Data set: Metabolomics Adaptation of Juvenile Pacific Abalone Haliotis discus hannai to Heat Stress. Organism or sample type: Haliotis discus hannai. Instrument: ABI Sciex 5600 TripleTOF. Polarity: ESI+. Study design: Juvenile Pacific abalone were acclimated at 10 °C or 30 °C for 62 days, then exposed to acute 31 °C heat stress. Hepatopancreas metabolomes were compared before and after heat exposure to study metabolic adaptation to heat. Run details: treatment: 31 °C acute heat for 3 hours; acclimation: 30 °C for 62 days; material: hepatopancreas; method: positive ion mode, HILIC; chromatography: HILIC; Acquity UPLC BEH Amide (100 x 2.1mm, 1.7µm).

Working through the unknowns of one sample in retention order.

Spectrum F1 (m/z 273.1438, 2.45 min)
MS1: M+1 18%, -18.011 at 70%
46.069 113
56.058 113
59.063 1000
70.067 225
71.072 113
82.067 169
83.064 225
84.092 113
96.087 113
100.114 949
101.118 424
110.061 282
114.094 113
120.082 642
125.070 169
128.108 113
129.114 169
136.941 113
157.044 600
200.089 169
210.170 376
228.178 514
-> Losses from the precursor: C8H13NO5 to 70.067. Low-mass fragments fit 120.082 C8H10N+, 100.114 C6H14N+, 82.067 C5H8N+, 70.067 C4H8N+.

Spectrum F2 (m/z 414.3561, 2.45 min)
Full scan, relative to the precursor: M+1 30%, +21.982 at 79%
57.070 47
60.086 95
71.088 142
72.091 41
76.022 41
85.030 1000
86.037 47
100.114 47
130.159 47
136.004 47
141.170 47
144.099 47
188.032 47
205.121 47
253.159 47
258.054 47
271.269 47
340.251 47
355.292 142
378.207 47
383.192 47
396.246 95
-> Best ion formula, uncertain: C24H48NO4+. Likely class: Fatty Acyls.
Peaks: 57.070: C4H9+ | 85.030: C4H5O2+ | 100.114: C6H14N+ | 130.159: C8H20N+

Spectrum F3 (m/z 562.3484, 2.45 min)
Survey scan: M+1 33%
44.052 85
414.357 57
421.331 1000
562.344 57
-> Best ion formula, uncertain: C28H53NO8P+. Likely class: Glycerophospholipids.
Peaks: 421.331: C26H45O4+

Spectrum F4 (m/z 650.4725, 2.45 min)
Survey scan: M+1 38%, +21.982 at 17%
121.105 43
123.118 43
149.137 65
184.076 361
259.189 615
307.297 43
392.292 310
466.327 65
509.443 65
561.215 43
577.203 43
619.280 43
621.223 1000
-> Best ion formula, uncertain: C34H69NO8P+.

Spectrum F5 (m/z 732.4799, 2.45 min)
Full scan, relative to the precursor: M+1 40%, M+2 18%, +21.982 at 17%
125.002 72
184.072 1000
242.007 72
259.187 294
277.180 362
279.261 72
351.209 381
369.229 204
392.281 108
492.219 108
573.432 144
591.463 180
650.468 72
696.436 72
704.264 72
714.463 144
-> Best ion formula, uncertain: C38H71NO10P+. Likely class: Glycerophospholipids.
Peaks: 125.002: C2H6O4P+ | 242.007: C5H9NO8P+ | 277.180: C17H25O3+ | 351.209: C20H32O3P+ | 369.229: C20H33O6+ | 392.281: C23H38NO4+ | 573.432: C32H62O6P+ | 591.463: C36H63O6+

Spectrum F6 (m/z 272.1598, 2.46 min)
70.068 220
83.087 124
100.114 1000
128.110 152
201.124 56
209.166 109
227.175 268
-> Best ion formula, uncertain: C12H22N3O4+.
Peaks: 83.087: C6H11+ | 100.114: C6H14N+ | 201.124: C9H17N2O3+

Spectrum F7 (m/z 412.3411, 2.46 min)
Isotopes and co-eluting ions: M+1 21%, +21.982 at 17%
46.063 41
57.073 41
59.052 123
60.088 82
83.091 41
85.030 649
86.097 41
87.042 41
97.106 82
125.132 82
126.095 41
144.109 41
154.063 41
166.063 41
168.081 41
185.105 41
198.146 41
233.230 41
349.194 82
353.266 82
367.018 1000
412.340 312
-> Best ion formula, uncertain: C24H46NO4+. Much of the strong signal is not assigned to this ion.

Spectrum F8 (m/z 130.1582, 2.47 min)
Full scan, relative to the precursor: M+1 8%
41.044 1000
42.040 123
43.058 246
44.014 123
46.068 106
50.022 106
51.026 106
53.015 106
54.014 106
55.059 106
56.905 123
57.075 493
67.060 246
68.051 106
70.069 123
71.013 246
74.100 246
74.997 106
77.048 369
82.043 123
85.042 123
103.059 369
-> No annotation.

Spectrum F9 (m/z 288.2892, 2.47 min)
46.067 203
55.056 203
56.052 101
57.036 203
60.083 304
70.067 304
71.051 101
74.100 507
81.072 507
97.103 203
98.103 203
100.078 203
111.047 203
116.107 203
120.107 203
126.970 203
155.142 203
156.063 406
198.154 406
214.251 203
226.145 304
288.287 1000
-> Low-mass fragments fit 81.072 C6H9+, 71.051 C4H7O+, 70.067 C4H8N+.

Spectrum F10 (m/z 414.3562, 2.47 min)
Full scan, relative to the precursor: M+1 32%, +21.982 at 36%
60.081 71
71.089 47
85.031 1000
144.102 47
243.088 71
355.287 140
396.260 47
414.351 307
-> Ion formula C24H48NO4+; adduct and structure open. Much of the strong signal is not assigned to this ion.

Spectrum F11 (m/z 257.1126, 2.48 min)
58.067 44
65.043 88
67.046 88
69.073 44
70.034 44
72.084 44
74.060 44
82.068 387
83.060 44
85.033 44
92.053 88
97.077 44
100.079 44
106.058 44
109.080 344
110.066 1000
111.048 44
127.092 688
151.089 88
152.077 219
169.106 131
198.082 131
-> Ion formula C11H17N2O5+; adduct and structure open. This scan alone may not settle the call. Much of the strong signal is not assigned to this ion.

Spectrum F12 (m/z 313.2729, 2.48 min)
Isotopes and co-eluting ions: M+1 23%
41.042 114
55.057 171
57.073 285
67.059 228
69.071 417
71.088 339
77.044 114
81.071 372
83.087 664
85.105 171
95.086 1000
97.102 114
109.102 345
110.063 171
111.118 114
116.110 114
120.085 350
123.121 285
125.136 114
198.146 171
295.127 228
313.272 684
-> Low-mass fragments fit 111.118 C8H15+, 109.102 C8H13+, 97.102 C7H13+, 95.086 C7H11+, 83.087 C6H11+, 81.071 C6H9+, 69.071 C5H9+.

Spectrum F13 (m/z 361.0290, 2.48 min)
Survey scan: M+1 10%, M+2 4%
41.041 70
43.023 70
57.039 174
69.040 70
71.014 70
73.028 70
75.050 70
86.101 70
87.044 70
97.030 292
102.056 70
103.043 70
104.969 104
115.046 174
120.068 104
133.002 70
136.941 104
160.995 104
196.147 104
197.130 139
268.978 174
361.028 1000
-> Low-mass fragments fit 102.056 C4H8NO2+, 87.044 C4H7O2+, 73.028 C3H5O2+, 71.014 C3H3O2+.

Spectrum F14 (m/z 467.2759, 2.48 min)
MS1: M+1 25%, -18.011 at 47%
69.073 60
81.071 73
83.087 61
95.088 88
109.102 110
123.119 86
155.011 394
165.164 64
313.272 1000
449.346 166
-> Best ion formula, uncertain: C22H44O8P+.

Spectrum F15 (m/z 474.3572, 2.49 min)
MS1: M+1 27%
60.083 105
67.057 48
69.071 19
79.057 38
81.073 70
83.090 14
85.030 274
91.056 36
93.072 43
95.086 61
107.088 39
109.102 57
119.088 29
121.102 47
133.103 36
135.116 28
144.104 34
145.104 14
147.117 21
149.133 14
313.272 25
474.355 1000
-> Low-mass fragments fit 133.103 C10H13+, 109.102 C8H13+, 107.088 C8H11+, 95.086 C7H11+, 93.072 C7H9+, 85.030 C4H5O2+, 69.071 C5H9+.

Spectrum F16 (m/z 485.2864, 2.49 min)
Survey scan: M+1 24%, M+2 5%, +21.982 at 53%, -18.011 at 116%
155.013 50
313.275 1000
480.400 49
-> A weak lead: LPG 16:0, C22H45O9P, [M+H]+.
Peaks: 313.275: C19H37O3+

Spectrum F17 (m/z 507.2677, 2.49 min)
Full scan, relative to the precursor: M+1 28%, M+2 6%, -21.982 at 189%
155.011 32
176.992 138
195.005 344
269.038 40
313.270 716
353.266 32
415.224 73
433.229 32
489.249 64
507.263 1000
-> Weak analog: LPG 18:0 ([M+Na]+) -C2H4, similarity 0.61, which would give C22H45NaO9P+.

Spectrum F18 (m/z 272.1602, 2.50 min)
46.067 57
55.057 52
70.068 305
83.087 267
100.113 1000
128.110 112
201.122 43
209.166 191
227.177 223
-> Best ion formula, uncertain: C12H22N3O4+.
Peaks: 83.087: C6H11+ | 100.113: C6H14N+

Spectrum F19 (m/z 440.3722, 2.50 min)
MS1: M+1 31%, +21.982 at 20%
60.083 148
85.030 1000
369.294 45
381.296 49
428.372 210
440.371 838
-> Ranked ion formulas (unconfirmed): C26H50NO4+, score 0.55. Top candidate: [M+H]+ of C26H49NO4. Low-mass fragments fit 85.030 C4H5O2+.

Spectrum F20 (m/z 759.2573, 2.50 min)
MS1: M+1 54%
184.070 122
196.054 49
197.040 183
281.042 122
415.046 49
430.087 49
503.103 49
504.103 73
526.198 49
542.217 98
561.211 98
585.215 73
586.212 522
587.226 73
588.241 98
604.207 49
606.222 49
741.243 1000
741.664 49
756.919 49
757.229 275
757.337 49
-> Ranked ion formulas (unconfirmed): C43H39N2O11+, score 0.26.

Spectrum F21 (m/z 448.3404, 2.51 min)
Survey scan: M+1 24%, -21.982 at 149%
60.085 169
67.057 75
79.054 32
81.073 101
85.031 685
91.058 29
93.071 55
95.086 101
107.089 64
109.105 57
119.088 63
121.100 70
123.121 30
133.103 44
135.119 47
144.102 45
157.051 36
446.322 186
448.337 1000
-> Low-mass fragments fit 135.119 C10H15+, 133.103 C10H13+, 95.086 C7H11+, 93.071 C7H9+.

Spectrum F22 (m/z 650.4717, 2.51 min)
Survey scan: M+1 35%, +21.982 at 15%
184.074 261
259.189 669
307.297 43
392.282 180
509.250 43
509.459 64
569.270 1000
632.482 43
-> Best ion formula, uncertain: C34H69NO8P+. Much of the strong signal is not assigned to this ion.
